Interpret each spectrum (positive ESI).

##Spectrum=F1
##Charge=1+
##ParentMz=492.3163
290.102 | 0.049
247.154 | 0.046 (C12H23O5+)
229.143 | 0.109 (C12H21O4+)
220.060 | 0.113 (C11H10NO4+)
219.057 | 0.153
214.253 | 0.040
189.091 | 0.097 (C12H13O2+)
143.070 | 0.110 (C7H11O3+)
135.080 | 0.067 (C9H11O+)
129.055 | 0.046 (C6H9O3+)
115.075 | 1.000 (C6H11O2+)
113.060 | 0.046 (C6H9O2+)
101.060 | 0.162 (C5H9O2+)
97.065 | 0.066 (C6H9O+)
//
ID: Tentative composition C24H46NO9+. Retention time: 4.2 min.

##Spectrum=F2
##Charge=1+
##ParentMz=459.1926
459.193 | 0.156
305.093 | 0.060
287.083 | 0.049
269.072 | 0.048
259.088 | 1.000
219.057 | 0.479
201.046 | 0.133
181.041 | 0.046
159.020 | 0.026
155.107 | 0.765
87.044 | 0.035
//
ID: Ranked ion formulas (unconfirmed): C25H32O6P+ (score 0.56, explains 100%). If C25H32O6P+: peaks explained: 305.093 C16H18O4P+, 287.083 C16H16O3P+, 155.107 C9H15O2+. Retention time: 4.5 min.

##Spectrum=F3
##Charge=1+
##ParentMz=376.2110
209.117 | 0.415 (C12H17O3+)
191.107 | 0.542 (C12H15O2+)
173.096 | 0.795 (C12H13O+)
161.096 | 1.000 (C11H13O+)
149.060 | 0.176 (C9H9O2+)
147.080 | 0.100 (C10H11O+)
145.101 | 0.050 (C11H13+)
145.065 | 0.048 (C10H9O+)
135.080 | 0.169 (C9H11O+)
133.065 | 0.066 (C9H9O+)
131.049 | 0.421 (C9H7O+)
119.049 | 0.754 (C8H7O+)
113.060 | 0.095 (C6H9O2+)
91.054 | 0.056 (C7H7+)
//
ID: Tentatively Bisphenol A (2,3-dihydroxypropyl) glycidyl ether, CC(C)(c1ccc(OCC(O)CO)cc1)c1ccc(OCC2CO2)cc1 (C21H26O5, [M+NH4]+). Likely class: Benzene and substituted derivatives. Retention time: 3.9 min.
Structure candidates for C21H26O5 [M+NH4]+, most likely first: Bisphenol A (2,3-dihydroxypropyl) glycidyl ether, CC(C)(c1ccc(OCC(O)CO)cc1)c1ccc(OCC2CO2)cc1 0.65; other 0.35

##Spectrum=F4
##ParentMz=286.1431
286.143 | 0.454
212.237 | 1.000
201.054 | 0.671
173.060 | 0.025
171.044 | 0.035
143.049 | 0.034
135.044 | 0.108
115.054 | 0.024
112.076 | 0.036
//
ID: Ion formula C17H20NO3+; adduct and structure open. Retention time: 4.3 min.

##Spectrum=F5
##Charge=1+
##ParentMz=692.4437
385.233 | 0.774 (C19H33N2O6+)
335.217 | 0.044 (C15H31N2O6+)
317.207 | 1.000 (C15H29N2O5+)
273.180 | 0.276 (C13H25N2O4+)
255.170 | 0.530 (C13H23N2O3+)
229.191 | 0.060 (C12H25N2O2+)
212.164 | 0.042 (C12H22NO2+)
211.144 | 0.023
168.138 | 0.123 (C10H18NO+)
113.060 | 0.864 (C6H9O2+)
107.070 | 0.029
88.039 | 0.165 (C3H6NO2+)
//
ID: C32H62N5O11+; most likely C32H58N4O11 as [M+NH4]+. No structure assigned. Likely class: Carboxylic acids and derivatives. Retention time: 4.5 min.

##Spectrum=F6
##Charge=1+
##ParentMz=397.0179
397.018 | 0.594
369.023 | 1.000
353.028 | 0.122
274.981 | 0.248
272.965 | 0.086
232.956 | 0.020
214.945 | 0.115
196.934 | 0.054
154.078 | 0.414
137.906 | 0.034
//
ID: Losses from the precursor: CO to 369.023, CO2 to 353.028. Ranked ion formulas (unconfirmed): C19H14BrN2O3+ (score 0.34, explains 93%). Retention time: 4.3 min.

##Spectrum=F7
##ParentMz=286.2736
286.274 | 1.000 (C17H36NO2+ (precursor))
212.237 | 0.634 (C14H30N+ (C3H6O2 lost))
201.055 | 0.225
135.044 | 0.035
//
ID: C17H36NO2+; most likely C17H35NO2 as [M+H]+. No structure assigned. Retention time: 4.3 min.

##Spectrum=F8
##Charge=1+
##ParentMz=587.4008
525.364 | 0.039
457.339 | 0.058 (C23H45N4O5+)
395.302 | 0.228
315.228 | 0.054 (C16H31N2O4+)
255.170 | 0.091 (C13H23N2O3+)
247.201 | 0.069 (C12H27N2O3+)
229.106 | 0.047 (C11H17O5+)
227.083 | 0.050
185.165 | 0.299 (C10H21N2O+)
168.138 | 0.088 (C10H18NO+)
143.070 | 0.041 (C7H11O3+)
136.084 | 0.033
135.080 | 0.093 (C9H11O+)
113.060 | 1.000 (C6H9O2+)
//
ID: C29H55N4O8+; most likely C29H54N4O8 as [M+H]+. No structure assigned. Likely class: Carboxylic acids and derivatives. Retention time: 4.4 min.

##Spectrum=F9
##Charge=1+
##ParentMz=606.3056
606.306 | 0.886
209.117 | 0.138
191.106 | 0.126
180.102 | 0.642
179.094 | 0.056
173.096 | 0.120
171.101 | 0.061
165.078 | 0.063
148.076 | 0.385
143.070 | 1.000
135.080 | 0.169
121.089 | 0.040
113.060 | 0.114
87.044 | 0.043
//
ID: Ranked ion formulas (unconfirmed): C35H44NO8+ (score 0.52, explains 97%). The first would be C35H43NO8 as [M+H]+. If C35H44NO8+: fragments: 209.117 C12H17O3+, 191.106 C12H15O2+, 180.102 C10H14NO2+, 173.096 C12H13O+, 171.101 C9H15O3+, 148.076 C9H10NO+, 143.070 C7H11O3+, 135.080 C9H11O+, 113.060 C6H9O2+, 87.044 C4H7O2+. Retention time: 4.0 min.

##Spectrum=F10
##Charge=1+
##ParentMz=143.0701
143.070 | 1.000 (C7H11O3+ (precursor))
88.023 | 0.065
87.044 | 0.632 (C4H7O2+ (C3H4O lost))
79.018 | 0.181 (C5H3O+ (C2H8O2 lost))
//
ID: Ion formula C7H11O3+; adduct and structure open. This scan alone may not settle the call. Retention time: 4.2 min.
Structure candidates for C7H10O3 [M+H]+, most likely first: Glycidyl methacrylate, C=C(C)C(=O)OCC1CO1 0.23; C#CCOC(=O)CC(C)O (in silico) 0.12; other 0.65

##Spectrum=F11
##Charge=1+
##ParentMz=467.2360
467.237 | 1.000 (C21H36N2NaO8+ (precursor))
423.246 | 0.025 (C20H36N2NaO6+ (CO2 lost))
407.215 | 0.171 (C19H32N2NaO6+ (C2H4O2 lost))
381.200 | 0.330 (C17H30N2NaO6+ (C4H6O2 lost))
379.220 | 0.031 (C18H32N2NaO5+ (C3H4O3 lost))
337.209 | 0.051 (C16H30N2NaO4+)
321.178 | 0.124 (C15H26N2NaO4+)
319.199 | 0.027 (C16H28N2NaO3+)
293.183 | 0.012
277.152 | 0.019 (C13H22N2NaO3+)
251.173 | 0.110 (C12H24N2NaO2+)
212.164 | 0.014 (C12H22NO2+)
113.060 | 0.161 (C6H9O2+)
87.044 | 0.014 (C4H7O2+)
//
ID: C21H36N2NaO8+; most likely C21H36N2O8 as [M+Na]+. No structure assigned. Retention time: 4.3 min.

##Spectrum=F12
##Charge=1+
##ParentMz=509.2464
509.246 | 0.720 (C23H38N2NaO9+ (precursor))
423.209 | 0.073 (C19H32N2NaO7+ (C4H6O2 lost))
407.215 | 1.000 (C19H32N2NaO6+)
385.233 | 0.022
363.225 | 0.056 (C18H32N2NaO4+)
321.178 | 0.496 (C15H26N2NaO4+)
319.199 | 0.093 (C16H28N2NaO3+)
277.152 | 0.052 (C13H22N2NaO3+)
255.170 | 0.033
212.164 | 0.051 (C12H22NO2+)
113.059 | 0.162 (C6H9O2+)
88.039 | 0.022
//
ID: C23H38N2NaO9+; most likely C23H38N2O9 as [M+Na]+. No structure assigned. Likely class: Carboxylic acids and derivatives. Retention time: 4.4 min.

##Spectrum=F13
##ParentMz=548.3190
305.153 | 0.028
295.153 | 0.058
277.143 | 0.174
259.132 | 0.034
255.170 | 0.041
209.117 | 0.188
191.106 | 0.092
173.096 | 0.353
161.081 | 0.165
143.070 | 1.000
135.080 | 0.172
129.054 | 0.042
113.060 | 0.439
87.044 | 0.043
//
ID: Fragments with one fitting formula: 161.081 C7H13O4+, 143.070 C7H11O3+, 135.080 C9H11O+, 113.060 C6H9O2+. Ranked ion formulas (unconfirmed): C28H47NNaO8+ (score 0.22, explains 90%). Retention time: 4.5 min.

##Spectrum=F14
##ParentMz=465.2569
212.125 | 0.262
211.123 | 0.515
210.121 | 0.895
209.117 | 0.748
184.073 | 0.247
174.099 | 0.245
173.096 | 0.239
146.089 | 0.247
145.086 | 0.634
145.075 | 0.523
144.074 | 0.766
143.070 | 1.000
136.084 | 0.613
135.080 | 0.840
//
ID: Fragments with one fitting formula: 145.086 C7H13O3+, 143.070 C7H11O3+, 135.080 C9H11O+. Retention time: 4.1 min.

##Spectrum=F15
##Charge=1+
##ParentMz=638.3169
427.211 | 0.146 (C25H31O6+)
341.175 | 0.039
259.133 | 0.056 (C16H19O3+)
209.117 | 1.000 (C12H17O3+)
191.106 | 0.027
173.096 | 0.854 (C12H13O+)
135.080 | 0.767 (C9H11O+)
133.086 | 0.050 (C6H13O3+)
113.060 | 0.116 (C6H9O2+)
107.049 | 0.042 (C7H7O+)
89.060 | 0.034
//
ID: Tentative composition C32H48NO12+. Retention time: 4.3 min.

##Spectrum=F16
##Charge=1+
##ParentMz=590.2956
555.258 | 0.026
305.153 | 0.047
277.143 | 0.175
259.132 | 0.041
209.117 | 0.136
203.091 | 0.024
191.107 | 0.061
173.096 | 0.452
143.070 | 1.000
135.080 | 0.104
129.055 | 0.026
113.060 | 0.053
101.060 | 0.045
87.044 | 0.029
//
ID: Ranked ion formulas (unconfirmed): C31H44NO10+ (score 0.81, explains 97%). The first would be C31H40O10 as [M+NH4]+. If C31H44NO10+: assigned ions: 305.153 C21H21O2+, 277.143 C16H21O4+, 259.132 C16H19O3+, 209.117 C12H17O3+, 191.107 C12H15O2+, 173.096 C12H13O+, 143.070 C7H11O3+, 135.080 C9H11O+, 113.060 C6H9O2+, 101.060 C5H9O2+. Retention time: 4.4 min.

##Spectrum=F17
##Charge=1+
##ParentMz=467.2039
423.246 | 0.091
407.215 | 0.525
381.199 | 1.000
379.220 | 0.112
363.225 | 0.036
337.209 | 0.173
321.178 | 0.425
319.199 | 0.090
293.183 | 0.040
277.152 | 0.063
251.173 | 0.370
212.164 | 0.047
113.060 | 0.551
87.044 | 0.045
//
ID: Ion formula C25H32NaO7+; adduct and structure open. This ion alone may not settle the call. Retention time: 4.3 min.

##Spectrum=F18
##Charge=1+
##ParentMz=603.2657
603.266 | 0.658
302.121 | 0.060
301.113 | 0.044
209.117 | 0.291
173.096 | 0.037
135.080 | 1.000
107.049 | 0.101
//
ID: Fragments with one fitting formula: 135.080 C9H11O+, 107.049 C7H7O+. Ranked ion formulas (unconfirmed): C28H43O14+ (score 0.47, explains 100%). Retention time: 4.3 min.

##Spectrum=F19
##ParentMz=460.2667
306.096 | 0.066 (C14H13N5NaO2+)
288.086 | 0.066 (C14H11N5NaO+)
260.091 | 1.000 (C13H11N5Na+)
259.088 | 0.667
220.060 | 0.380
219.057 | 0.435
202.049 | 0.057
201.046 | 0.065
191.107 | 0.077 (C12H15O2+)
156.110 | 0.498 (C5H15N3NaO+)
155.107 | 0.882 (C9H15O2+)
135.080 | 0.230 (C9H11O+)
119.085 | 0.923 (C9H11+)
107.085 | 0.059 (C8H11+)
//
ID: Tentatively N=C(N)c1ccc(OCCCC2CCN(CCCOc3ccc(C(=N)N)cc3)CC2)cc1 (C25H35N5O2, [M+Na]+). Retention time: 4.5 min.
Structure candidates for C25H35N5O2 [M+Na]+, most likely first: N=C(N)c1ccc(OCCCC2CCN(CCCOc3ccc(C(=N)N)cc3)CC2)cc1 0.65; other 0.35

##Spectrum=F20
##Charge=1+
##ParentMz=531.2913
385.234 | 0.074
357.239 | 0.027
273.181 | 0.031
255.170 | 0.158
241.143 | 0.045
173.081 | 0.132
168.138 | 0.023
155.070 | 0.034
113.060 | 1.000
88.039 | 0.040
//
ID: Ranked ion formulas (unconfirmed): C25H43N2O10+ (score 0.56, explains 100%). If C25H43N2O10+: assigned ions: 385.234 C19H33N2O6+, 255.170 C13H23N2O3+, 241.143 C13H21O4+, 173.081 C8H13O4+, 113.060 C6H9O2+, 88.039 C3H6NO2+. Retention time: 4.1 min.

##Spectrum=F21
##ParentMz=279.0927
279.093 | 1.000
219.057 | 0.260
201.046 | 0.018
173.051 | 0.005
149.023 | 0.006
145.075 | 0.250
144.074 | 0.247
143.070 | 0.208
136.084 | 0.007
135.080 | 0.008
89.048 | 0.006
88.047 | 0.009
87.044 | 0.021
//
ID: No annotation. Retention time: 4.2 min.

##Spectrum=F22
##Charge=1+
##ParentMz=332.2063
272.091 | 0.128
271.088 | 0.023
220.060 | 0.045
219.057 | 0.023
187.133 | 0.140 (C10H19O3+)
113.060 | 1.000 (C6H9O2+)
111.044 | 0.126 (C6H7O2+)
101.096 | 0.160 (C6H13O+)
101.060 | 0.068 (C5H9O2+)
87.044 | 0.048 (C4H7O2+)
83.086 | 0.183 (C6H11+)
83.049 | 0.024
//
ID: Tentative composition C16H30NO6+. Retention time: 4.0 min.

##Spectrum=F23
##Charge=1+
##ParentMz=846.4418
415.211 | 0.119 (C24H31O6+)
281.138 | 0.039
147.065 | 0.026
135.080 | 0.319 (C9H11O+)
129.054 | 0.030
119.085 | 1.000 (C9H11+)
107.086 | 0.058 (C8H11+)
//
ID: [2M+NH4]+ of C24H30O6; a weak lead is Dimethyldibenzylidene sorbitol, Cc1ccc(C2OC3COC(c4ccc(C)c(C)c4)OC3C(C(O)CO)O2)cc1C or something close to it. This ion alone may not settle the call. Retention time: 4.5 min.

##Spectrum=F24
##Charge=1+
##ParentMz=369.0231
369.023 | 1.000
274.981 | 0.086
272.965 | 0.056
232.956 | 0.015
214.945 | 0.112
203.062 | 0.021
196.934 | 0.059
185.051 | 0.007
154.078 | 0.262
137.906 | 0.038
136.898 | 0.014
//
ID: Likely inorganic or metal-containing ion. Retention time: 4.2 min.

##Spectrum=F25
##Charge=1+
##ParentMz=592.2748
339.144 | 0.097 (C17H23O7+)
321.133 | 0.056 (C17H21O6+)
305.153 | 0.086 (C21H21O2+)
277.143 | 0.179 (C16H21O4+)
259.133 | 0.077 (C16H19O3+)
209.117 | 0.091 (C12H17O3+)
205.070 | 0.049 (C8H13O6+)
191.106 | 0.094 (C12H15O2+)
173.096 | 0.719 (C12H13O+)
143.070 | 1.000 (C7H11O3+)
135.080 | 0.257 (C9H11O+)
133.065 | 0.029
113.060 | 0.120 (C6H9O2+)
103.039 | 0.059 (C4H7O3+)
//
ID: C30H42NO11+; most likely C30H38O11 as [M+NH4]+. No structure assigned. Likely class: Benzene and substituted derivatives. Retention time: 4.2 min.

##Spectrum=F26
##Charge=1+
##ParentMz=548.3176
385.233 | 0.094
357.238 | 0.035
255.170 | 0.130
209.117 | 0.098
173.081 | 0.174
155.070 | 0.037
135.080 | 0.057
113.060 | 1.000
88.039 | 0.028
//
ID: Fragments with one fitting formula: 135.080 C9H11O+, 113.060 C6H9O2+. Ranked ion formulas (unconfirmed): C25H46N3O10+ (score 0.24, explains 100%). Retention time: 4.1 min.

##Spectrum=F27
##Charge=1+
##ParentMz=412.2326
412.233 | 0.215 (C21H34NO7+ (precursor))
294.133 | 1.000 (C15H20NO5+)
264.159 | 0.167 (C15H22NO3+)
227.083 | 0.041
209.117 | 0.062 (C12H17O3+)
204.102 | 0.039
191.106 | 0.055 (C12H15O2+)
167.026 | 0.046
161.096 | 0.234 (C11H13O+)
161.081 | 0.078 (C7H13O4+)
148.076 | 0.143 (C9H10NO+)
119.049 | 0.169 (C8H7O+)
117.055 | 0.214 (C5H9O3+)
99.044 | 0.527 (C5H7O2+)
//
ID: Tentative composition C21H34NO7+. Retention time: 4.1 min.

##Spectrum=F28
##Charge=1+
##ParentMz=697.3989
697.399 | 1.000 (C32H58N4NaO11+ (precursor))
611.362 | 0.109
407.215 | 0.207
381.199 | 0.085
339.189 | 0.369 (C15H28N2NaO5+)
337.209 | 0.056
321.178 | 0.176
313.173 | 0.057
277.152 | 0.033
269.183 | 0.056 (C12H26N2NaO3+)
255.170 | 0.048 (C13H23N2O3+)
251.173 | 0.080 (C12H24N2NaO2+)
113.060 | 0.095 (C6H9O2+)
88.039 | 0.038 (C3H6NO2+)
//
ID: Tentative composition C32H58N4NaO11+. Retention time: 4.5 min.

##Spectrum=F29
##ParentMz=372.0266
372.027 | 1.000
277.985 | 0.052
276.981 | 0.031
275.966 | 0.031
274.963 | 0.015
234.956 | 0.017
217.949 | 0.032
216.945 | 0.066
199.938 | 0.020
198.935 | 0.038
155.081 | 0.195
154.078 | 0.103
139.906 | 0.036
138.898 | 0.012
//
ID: Likely inorganic or metal-containing ion. Retention time: 4.3 min.

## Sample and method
Sample origin: Homo sapiens
Instrument: Q Exactive
Sample: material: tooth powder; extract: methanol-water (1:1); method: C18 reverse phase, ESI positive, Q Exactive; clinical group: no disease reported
Title: phase2 1000 teeth
